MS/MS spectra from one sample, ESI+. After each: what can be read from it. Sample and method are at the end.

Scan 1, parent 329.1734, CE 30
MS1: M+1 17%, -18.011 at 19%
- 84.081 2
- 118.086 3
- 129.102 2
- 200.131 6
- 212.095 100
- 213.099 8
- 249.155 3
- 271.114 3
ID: Ranked ion formulas (unconfirmed): C14H26N4O3P+ (score 0.22, explains 76%). Retention 9.7 min.

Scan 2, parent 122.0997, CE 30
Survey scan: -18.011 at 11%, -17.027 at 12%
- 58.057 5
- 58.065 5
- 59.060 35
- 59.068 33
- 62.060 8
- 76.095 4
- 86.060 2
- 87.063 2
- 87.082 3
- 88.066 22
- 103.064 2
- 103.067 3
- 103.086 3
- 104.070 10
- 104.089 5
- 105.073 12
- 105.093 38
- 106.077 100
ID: Losses from the precursor: NH3 to 105.073. Retention 9.9 min.

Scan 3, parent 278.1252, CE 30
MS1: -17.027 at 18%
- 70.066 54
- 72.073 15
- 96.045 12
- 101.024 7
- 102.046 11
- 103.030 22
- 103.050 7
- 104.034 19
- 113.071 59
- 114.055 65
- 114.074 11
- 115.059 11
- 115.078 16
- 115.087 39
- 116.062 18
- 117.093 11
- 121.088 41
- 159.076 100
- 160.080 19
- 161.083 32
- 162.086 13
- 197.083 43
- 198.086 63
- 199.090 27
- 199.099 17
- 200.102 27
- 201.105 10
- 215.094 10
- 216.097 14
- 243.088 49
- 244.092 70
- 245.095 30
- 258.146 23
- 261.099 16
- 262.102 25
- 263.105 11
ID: Best ion formula, uncertain: C10H18N3O6+. What was isolated is the M+2 isotope of that ion. Retention 9.8 min.

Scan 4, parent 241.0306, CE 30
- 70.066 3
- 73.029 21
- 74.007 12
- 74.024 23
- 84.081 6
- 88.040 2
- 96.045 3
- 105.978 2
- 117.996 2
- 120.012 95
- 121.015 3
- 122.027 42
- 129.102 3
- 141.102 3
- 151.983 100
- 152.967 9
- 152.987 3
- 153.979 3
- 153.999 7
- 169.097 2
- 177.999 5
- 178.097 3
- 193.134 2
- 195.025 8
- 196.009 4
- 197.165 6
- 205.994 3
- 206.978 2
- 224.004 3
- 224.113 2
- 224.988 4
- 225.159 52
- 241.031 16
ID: Likely Cystine, NC(CSSCC(N)C(=O)O)C(=O)O or a close isomer (C6H12N2O4S2, [M+H]+). Confidence 0.74. Retention 9.9 min.
Assigned peaks: 73.029 = C3H5O2+; 74.007 = C2H4NS+; 74.024 = C2H4NO2+; 84.081 = C5H10N+; 120.012 = C3H6NO2S+; 122.027 = C3H8NO2S+; 151.983 = C3H6NO2S2+; 152.967 = C3H5O3S2+; 153.999 = C3H8NO2S2+; 177.999 = C5H8NO2S2+; 195.025 = C5H11N2O2S2+; 241.031 = precursor
Ranked candidates for C6H12N2O4S2 [M+H]+: Cystine, NC(CSSCC(N)C(=O)O)C(=O)O 0.37; other 0.63

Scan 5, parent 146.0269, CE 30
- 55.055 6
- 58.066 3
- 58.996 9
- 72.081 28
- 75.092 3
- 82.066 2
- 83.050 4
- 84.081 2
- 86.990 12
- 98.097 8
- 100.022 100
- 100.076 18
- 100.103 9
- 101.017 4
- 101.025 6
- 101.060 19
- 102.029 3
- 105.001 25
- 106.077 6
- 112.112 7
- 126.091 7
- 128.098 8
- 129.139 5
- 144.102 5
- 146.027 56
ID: Likely formula C5H7NO2S ([M+H]+, ion C5H8NO2S+). Class: Carboxylic acids and derivatives. Confidence 0.83. Retention 9.7 min.
Assigned peaks: 55.055 = C4H7+; 58.996 = C2H3S+; 86.990 = C3H3OS+; 100.022 = C4H6NS+; 105.001 = C3H5O2S+; 146.027 = precursor

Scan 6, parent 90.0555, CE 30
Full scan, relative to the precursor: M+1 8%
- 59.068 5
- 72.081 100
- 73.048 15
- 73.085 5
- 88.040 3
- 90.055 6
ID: Ion formula C3H8NO2+; adduct and structure open. Much of the strong signal is not assigned to this ion. Retention 9.9 min.

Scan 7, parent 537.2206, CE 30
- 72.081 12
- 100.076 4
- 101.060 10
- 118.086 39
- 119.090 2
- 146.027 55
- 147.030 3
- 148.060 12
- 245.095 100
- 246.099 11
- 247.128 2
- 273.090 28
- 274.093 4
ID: Small ions: 118.086 C5H12NO2+, 101.060 C5H9O2+, 72.081 C4H10N+. Retention 9.8 min.

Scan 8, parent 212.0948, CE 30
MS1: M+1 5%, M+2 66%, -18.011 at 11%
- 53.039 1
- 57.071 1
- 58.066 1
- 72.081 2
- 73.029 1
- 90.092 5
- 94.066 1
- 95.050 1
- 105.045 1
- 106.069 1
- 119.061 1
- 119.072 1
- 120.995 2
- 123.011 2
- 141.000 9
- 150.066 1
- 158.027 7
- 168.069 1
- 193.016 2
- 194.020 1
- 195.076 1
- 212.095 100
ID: Best ion formula, uncertain: C7H18NO4S+. Retention 9.8 min.

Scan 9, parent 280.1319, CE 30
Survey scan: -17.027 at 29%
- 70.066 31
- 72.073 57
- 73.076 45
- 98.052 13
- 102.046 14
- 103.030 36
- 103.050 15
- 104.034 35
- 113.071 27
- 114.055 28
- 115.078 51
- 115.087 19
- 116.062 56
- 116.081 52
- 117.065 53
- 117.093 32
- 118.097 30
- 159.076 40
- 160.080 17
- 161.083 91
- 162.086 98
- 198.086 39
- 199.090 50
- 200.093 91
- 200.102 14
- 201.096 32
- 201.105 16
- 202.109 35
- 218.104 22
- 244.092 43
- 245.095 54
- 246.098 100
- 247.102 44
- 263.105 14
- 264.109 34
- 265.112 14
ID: Losses from the precursor: NH3 to 263.105, H2O + NH3 to 245.095. Small ions: 159.076 C6H11N2O3+, 117.065 C4H9N2O2+, 116.081 C4H10N3O+, 115.087 C5H11N2O+, 114.055 C5H8NO2+, 113.071 C5H9N2O+, 104.034 C3H6NO3+, 103.050 C3H7N2O2+, 73.076 C3H9N2+, 70.066 C4H8N+. Retention 9.6 min.

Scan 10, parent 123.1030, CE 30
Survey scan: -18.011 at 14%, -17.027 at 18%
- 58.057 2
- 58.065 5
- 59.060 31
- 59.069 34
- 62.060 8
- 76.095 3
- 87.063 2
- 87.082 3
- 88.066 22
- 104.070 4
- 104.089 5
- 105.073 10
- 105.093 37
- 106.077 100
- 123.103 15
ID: Losses from the precursor: NH3 to 106.077, H2O to 105.093, H2O + NH3 to 88.066. Retention 9.8 min.

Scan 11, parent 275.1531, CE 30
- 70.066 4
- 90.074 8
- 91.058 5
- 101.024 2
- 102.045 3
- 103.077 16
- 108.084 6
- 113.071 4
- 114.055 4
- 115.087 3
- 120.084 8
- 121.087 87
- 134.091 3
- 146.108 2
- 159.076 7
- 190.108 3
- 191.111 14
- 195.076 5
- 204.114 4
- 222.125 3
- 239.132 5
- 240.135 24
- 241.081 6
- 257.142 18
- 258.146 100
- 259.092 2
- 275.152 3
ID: Losses from the precursor: H2O to 257.142. Retention 9.8 min.

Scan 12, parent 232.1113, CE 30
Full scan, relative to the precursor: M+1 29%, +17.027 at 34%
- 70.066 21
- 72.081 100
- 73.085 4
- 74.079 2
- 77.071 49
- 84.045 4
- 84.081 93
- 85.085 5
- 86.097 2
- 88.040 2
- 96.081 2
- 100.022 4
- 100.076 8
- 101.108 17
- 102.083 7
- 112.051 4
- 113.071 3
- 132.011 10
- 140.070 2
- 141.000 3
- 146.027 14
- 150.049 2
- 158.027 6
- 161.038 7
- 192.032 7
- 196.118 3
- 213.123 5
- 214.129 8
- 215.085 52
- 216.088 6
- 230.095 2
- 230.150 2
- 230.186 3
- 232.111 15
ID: Losses from the precursor: NH3 to 215.085. Small ions: 101.108 C5H13N2+, 100.076 C5H10NO+, 84.081 C5H10N+, 77.071 C2H9N2O+, 72.081 C4H10N+, 70.066 C4H8N+. Retention 9.8 min.

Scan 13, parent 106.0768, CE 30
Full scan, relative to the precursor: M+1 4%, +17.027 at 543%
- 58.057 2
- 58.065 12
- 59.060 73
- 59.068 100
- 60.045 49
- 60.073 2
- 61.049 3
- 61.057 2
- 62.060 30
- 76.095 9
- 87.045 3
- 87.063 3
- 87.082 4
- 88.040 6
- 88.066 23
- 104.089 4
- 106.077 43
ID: Losses from the precursor: H2O to 88.066. Retention 9.8 min.

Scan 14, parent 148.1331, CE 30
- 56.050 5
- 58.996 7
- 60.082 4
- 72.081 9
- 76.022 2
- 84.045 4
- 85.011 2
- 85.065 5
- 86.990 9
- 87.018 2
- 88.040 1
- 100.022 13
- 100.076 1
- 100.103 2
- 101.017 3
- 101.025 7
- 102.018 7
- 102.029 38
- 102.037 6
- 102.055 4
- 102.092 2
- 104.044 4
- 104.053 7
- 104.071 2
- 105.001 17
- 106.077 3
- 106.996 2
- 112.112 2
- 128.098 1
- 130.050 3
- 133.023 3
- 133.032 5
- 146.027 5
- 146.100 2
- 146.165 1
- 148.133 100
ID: Likely formula C7H17NO2 ([M+H]+, ion C7H18NO2+). The spectrum may be mixed. Retention 9.8 min.

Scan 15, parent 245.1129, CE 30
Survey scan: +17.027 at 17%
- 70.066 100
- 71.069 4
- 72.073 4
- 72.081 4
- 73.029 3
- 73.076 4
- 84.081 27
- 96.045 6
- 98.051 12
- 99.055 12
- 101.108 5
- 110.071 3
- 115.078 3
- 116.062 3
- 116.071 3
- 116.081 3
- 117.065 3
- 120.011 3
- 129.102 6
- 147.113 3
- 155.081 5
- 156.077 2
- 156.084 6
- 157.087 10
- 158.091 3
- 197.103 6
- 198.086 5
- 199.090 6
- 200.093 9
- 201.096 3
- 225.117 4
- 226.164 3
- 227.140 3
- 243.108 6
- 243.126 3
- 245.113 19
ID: [M+H]+ of C10H16N2O5; a weak lead is Prolylglutamic acid, O=C(O)CCC(NC(=O)C1CCCN1)C(=O)O or something close to it. Class: Carboxylic acids and derivatives. A better scan would help confirm this. Confidence 0.59. Retention 9.9 min.
Assigned peaks: 70.066 = C4H8N+; 72.081 = C4H10N+; 84.081 = C5H10N+; 96.045 = C5H6NO+; 99.055 = C4H7N2O+; 101.108 = C5H13N2+; 129.102 = C6H13N2O+; 200.093 = C9H14NO4+; 245.113 = precursor
Ranked candidates for C10H16N2O5 [M+H]+: Prolylglutamic acid, O=C(O)CCC(NC(=O)C1CCCN1)C(=O)O 0.59; other 0.41

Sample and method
Species: Mus musculus gut microbiota
MS platform: Thermo Q Exactive Orbitrap
Dose: 4 g/L
Treatment: 13C-inulin
Method: HILIC positive mode
Time: 24 h
Material: culture medium of fecal microbiota
This injection: matrix: Media
Dataset: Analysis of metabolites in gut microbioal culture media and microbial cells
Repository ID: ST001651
